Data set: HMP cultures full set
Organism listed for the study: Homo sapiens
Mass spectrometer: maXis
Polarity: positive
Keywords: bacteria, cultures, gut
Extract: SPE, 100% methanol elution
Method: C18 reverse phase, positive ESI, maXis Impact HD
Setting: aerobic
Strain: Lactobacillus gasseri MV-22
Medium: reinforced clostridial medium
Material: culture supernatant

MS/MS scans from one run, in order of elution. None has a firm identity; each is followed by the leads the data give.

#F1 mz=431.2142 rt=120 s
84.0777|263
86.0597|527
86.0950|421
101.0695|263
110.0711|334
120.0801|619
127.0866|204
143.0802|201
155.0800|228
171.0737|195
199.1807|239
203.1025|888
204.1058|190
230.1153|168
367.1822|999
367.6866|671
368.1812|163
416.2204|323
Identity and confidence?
Likely formula C18H30N4O8 ([M+H]+, ion C18H31N4O8+). A better scan would help confirm this.
Peak formulas, by exact mass: 86.0597: C4H8NO+; 86.0950: C5H12N+; 101.0695: C4H9N2O+; 110.0711: C5H8N3+; 127.0866: C6H11N2O+; 143.0802: C6H11N2O2+; 155.0800: C7H11N2O2+; 199.1807: C11H23N2O+; 203.1025: C8H15N2O4+; 368.1812: C17H26N3O6+ (CH5NO2 lost)

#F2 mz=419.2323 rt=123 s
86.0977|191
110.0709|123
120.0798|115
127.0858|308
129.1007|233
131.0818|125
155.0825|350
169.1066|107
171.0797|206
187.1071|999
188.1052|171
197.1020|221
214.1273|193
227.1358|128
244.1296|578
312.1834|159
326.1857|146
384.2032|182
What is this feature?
No confident formula. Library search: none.

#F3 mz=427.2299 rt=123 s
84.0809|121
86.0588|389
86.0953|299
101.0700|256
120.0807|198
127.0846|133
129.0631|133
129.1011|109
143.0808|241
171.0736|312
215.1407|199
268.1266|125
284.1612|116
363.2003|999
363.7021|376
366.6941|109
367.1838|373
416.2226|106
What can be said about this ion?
Fragments with one fitting formula: 101.0700 C4H9N2O+, 86.0953 C5H12N+, 86.0588 C4H8NO+, 84.0809 C5H10N+. No confident formula. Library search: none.

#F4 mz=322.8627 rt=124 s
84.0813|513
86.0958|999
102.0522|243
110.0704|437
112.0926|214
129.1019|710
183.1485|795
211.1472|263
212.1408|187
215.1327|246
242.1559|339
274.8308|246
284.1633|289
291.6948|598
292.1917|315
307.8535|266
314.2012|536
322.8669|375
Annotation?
Fragments with one fitting formula: 86.0958 C5H12N+, 84.0813 C5H10N+. No confident formula. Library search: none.

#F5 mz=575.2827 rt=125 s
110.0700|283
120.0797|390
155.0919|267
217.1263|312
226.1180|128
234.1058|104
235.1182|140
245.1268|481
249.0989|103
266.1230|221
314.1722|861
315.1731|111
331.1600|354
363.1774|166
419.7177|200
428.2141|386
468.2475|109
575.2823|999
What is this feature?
[M+H]+ of C27H38N6O8; probably NC(=O)CCC(NC(=O)C1CCCN1C(=O)C1CCCN1C(=O)C(N)Cc1ccccc1)C(=O)NC(CO)C(=O)O or a near isomer. Likely class: Polypeptides.
Chance of each structure for C27H38N6O8 [M+H]+: NC(=O)CCC(NC(=O)C1CCCN1C(=O)C1CCCN1C(=O)C(N)Cc1ccccc1)C(=O)NC(CO)C(=O)O: 73%; not listed: 27%
Peak formulas, by exact mass: 110.0700: C5H8N3+; 155.0919: C6H11N4O+; 226.1180: C10H16N3O3+; 245.1268: C14H17N2O2+; 331.1600: C13H23N4O6+; 468.2475: C26H34N3O5+; 575.2823: C27H39N6O8+ (precursor)

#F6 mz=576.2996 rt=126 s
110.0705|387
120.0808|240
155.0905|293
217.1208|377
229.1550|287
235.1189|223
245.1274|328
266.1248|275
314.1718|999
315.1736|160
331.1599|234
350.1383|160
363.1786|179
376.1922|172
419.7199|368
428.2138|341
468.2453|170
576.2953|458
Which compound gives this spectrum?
Best ion formula, uncertain: C28H42N5O8+. A better scan would help confirm this.
Peak formulas, by exact mass: 110.0705: C5H8N3+; 217.1208: C14H17O2+; 229.1550: C11H21N2O3+; 235.1189: C11H15N4O2+; 245.1274: C14H17N2O2+; 266.1248: C11H16N5O3+; 331.1599: C13H23N4O6+; 363.1786: C20H27O6+; 376.1922: C17H30NO8+; 576.2953: C28H42N5O8+ (precursor)

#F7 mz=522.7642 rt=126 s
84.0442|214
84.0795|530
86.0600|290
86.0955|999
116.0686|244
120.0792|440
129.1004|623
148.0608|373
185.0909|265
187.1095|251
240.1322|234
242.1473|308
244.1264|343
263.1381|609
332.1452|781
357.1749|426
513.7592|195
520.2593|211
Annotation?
Fragments with one fitting formula: 86.0955 C5H12N+, 86.0600 C4H8NO+, 84.0795 C5H10N+, 84.0442 C4H6NO+. No confident formula. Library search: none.

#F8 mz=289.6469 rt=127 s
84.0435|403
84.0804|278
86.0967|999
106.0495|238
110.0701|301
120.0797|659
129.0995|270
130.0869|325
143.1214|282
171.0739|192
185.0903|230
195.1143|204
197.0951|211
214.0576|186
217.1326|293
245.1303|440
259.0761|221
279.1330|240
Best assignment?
Fragments with one fitting formula: 86.0967 C5H12N+, 84.0804 C5H10N+. No confident formula. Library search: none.

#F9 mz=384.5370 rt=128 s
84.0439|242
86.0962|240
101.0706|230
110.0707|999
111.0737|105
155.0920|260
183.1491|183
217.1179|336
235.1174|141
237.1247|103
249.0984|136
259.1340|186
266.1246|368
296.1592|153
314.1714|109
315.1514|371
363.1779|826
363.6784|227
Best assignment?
Fragments with one fitting formula: 101.0706 C4H9N2O+, 86.0962 C5H12N+, 84.0439 C4H6NO+. No confident formula. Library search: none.

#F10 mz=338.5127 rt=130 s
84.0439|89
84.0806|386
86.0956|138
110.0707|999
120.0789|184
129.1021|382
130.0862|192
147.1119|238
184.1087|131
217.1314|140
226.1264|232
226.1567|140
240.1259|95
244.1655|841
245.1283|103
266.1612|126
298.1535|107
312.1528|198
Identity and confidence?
Fragments with one fitting formula: 86.0956 C5H12N+, 84.0806 C5H10N+, 84.0439 C4H6NO+. No confident formula. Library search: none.

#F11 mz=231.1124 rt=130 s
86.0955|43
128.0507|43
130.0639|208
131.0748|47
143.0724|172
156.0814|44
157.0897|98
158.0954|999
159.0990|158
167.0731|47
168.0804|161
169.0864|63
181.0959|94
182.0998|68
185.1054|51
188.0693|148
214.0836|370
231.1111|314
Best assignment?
[M+H]+ of C13H14N2O2, probably Tetrahydroharman-3-carboxylic acid, CC1NC(C(=O)O)Cc2c1[nH]c1ccccc21. Likely class: Harmala alkaloids.
Chance of each structure for C13H14N2O2 [M+H]+: Tetrahydroharman-3-carboxylic acid, CC1NC(C(=O)O)Cc2c1[nH]c1ccccc21: 83%; not listed: 17%
Peak formulas, by exact mass: 130.0639: C9H8N+ indolylmethyl (quinolinium); 143.0724: C10H9N+•; 156.0814: C11H10N+ (C2H5NO2 lost); 158.0954: C11H12N+ (C2H3NO2 lost); 168.0804: C12H10N+ (CH5NO2 lost); 181.0959: C9H13N2O2+ (C4H2 lost); 185.1054: C12H13N2+ (CH2O2 lost); 188.0693: C11H10NO2+ (C2H5N lost); 231.1111: C13H15N2O2+ (precursor)

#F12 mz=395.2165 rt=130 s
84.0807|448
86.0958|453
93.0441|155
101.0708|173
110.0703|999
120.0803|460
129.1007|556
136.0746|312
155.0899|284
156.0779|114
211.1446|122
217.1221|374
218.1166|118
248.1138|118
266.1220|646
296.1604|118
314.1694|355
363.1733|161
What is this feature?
Fragments with one fitting formula: 101.0708 C4H9N2O+, 93.0441 C5H5N2+, 86.0958 C5H12N+, 84.0807 C5H10N+. Candidate ion formulas, none certain: C19H28N6NaO2+ 0.35. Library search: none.

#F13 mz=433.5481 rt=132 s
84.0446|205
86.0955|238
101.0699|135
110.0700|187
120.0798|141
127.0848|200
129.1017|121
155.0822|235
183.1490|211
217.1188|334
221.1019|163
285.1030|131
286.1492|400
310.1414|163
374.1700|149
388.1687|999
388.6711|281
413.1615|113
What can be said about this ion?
Fragments with one fitting formula: 101.0699 C4H9N2O+, 86.0955 C5H12N+, 84.0446 C4H6NO+. No confident formula. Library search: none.

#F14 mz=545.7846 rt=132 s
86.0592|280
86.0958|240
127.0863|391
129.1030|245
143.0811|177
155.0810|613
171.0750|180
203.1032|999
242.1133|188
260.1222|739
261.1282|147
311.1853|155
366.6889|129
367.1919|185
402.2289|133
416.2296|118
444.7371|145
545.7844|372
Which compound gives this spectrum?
Fragments with one fitting formula: 86.0958 C5H12N+, 86.0592 C4H8NO+. No confident formula. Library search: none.

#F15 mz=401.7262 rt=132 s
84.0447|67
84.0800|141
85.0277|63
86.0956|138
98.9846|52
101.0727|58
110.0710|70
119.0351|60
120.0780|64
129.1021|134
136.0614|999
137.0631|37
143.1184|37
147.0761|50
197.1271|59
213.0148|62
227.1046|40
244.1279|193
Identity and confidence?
Fragments with one fitting formula: 86.0956 C5H12N+, 85.0277 C4H5O2+, 84.0800 C5H10N+, 84.0447 C4H6NO+. No confident formula. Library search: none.

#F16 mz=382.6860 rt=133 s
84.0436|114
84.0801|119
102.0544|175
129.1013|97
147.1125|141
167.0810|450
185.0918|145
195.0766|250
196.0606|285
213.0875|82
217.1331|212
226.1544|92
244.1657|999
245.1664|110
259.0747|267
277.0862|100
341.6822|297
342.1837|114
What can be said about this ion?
Fragments with one fitting formula: 102.0544 C4H8NO2+, 84.0801 C5H10N+, 84.0436 C4H6NO+. No confident formula. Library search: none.

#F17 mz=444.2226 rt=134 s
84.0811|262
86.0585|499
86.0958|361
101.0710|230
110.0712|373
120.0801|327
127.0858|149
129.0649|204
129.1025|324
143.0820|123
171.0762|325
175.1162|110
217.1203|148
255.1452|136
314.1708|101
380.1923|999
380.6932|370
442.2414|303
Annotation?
Fragments with one fitting formula: 129.0649 C5H9N2O2+, 101.0710 C4H9N2O+, 86.0958 C5H12N+, 86.0585 C4H8NO+, 84.0811 C5H10N+. No confident formula. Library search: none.

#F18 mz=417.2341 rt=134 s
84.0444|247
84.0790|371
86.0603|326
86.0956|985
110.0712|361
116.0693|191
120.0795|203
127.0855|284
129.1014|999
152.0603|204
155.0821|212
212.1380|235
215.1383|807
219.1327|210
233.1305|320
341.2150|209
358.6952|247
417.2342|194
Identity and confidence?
Fragments with one fitting formula: 116.0693 C5H10NO2+, 86.0956 C5H12N+, 86.0603 C4H8NO+, 84.0444 C4H6NO+. No confident formula. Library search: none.

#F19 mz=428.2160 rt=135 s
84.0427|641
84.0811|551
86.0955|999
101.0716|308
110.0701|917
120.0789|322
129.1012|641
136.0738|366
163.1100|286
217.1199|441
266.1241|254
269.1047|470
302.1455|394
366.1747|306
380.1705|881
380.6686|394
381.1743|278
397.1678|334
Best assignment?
Fragments with one fitting formula: 101.0716 C4H9N2O+, 86.0955 C5H12N+, 84.0811 C5H10N+. No confident formula. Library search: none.

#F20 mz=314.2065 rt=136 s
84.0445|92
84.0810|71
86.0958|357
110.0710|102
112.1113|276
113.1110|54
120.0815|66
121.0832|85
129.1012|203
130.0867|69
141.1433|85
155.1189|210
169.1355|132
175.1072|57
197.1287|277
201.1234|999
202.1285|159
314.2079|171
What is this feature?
Ion formula C15H28N3O4+; adduct and structure open. Likely class: Carboxylic acids and derivatives. A better scan would help confirm this.
Peak formulas, by exact mass: 84.0445: C4H6NO+; 84.0810: C5H10N+; 86.0958: C5H12N+; 110.0710: C5H8N3+; 112.1113: C7H14N+; 130.0867: C6H12NO2+; 175.1072: C7H15N2O3+; 197.1287: C10H17N2O2+; 201.1234: C9H17N2O3+; 314.2079: C15H28N3O4+ (precursor)

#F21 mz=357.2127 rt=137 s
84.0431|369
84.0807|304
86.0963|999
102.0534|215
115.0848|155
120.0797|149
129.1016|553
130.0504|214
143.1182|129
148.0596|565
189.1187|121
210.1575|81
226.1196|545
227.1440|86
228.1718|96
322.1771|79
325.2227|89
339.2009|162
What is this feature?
Likely formula C16H28N4O5 ([M+H]+, ion C16H29N4O5+).
Peak formulas, by exact mass: 84.0431: C4H6NO+; 84.0807: C5H10N+; 86.0963: C5H12N+; 130.0504: C5H8NO3+; 143.1182: C7H15N2O+; 148.0596: C5H10NO4+; 322.1771: C16H24N3O4+ (H2O + NH3 lost); 339.2009: C16H27N4O4+ (H2O lost)

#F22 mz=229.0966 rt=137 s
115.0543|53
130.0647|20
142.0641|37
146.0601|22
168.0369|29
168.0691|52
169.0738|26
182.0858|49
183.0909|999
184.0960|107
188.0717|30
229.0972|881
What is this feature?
[M+H]+ of C13H12N2O2, probably CC1=NC(C(=O)O)Cc2c1[nH]c1ccccc21.
Chance of each structure for C13H12N2O2 [M+H]+: CC1=NC(C(=O)O)Cc2c1[nH]c1ccccc21: 72%; not listed: 28%
Peak formulas, by exact mass: 115.0543: C9H7+; 183.0909: C12H11N2+ (CH2O2 lost); 229.0972: C13H13N2O2+ (precursor)

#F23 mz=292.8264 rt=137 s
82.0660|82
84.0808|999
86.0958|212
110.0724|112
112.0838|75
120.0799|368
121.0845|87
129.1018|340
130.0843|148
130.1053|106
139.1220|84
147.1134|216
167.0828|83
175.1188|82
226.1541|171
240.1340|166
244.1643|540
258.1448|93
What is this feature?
Fragments with one fitting formula: 86.0958 C5H12N+, 84.0808 C5H10N+, 82.0660 C5H8N+. No confident formula. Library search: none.

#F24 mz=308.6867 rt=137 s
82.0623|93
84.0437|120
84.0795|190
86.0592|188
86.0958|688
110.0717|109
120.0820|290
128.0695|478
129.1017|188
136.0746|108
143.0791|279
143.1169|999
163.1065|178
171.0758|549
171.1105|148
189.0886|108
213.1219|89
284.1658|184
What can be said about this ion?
Fragments with one fitting formula: 86.0958 C5H12N+, 86.0592 C4H8NO+, 84.0795 C5H10N+, 84.0437 C4H6NO+. No confident formula. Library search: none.

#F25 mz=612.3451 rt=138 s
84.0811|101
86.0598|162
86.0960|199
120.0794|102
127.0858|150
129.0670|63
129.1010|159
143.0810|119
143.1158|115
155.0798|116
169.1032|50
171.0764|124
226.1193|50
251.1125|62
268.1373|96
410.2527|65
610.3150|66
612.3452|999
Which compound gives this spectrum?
Likely formula C26H45N9O8 ([M+H]+, ion C26H46N9O8+). A better scan would help confirm this.
Peak formulas, by exact mass: 84.0811: C5H10N+; 86.0598: C4H8NO+; 86.0960: C5H12N+; 127.0858: C6H11N2O+; 143.0810: C6H11N2O2+; 171.0764: C7H11N2O3+; 612.3452: C26H46N9O8+ (precursor)
